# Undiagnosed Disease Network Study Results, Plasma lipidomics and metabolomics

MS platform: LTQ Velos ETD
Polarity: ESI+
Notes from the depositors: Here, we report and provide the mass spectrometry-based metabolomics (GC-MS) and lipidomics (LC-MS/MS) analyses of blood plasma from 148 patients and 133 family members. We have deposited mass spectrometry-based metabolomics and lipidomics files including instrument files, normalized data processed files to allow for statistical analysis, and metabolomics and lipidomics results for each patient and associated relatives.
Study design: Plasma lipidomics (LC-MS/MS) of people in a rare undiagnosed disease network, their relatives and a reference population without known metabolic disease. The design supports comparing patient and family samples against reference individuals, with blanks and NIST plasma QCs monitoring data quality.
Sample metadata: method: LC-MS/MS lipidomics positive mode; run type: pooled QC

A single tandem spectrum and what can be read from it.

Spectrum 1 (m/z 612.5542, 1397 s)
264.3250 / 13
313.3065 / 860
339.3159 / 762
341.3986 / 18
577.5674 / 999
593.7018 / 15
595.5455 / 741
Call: Ion formula probably C37H74NO5+. A better scan would help confirm this. Some main peaks are unassigned, so the spectrum may be mixed.
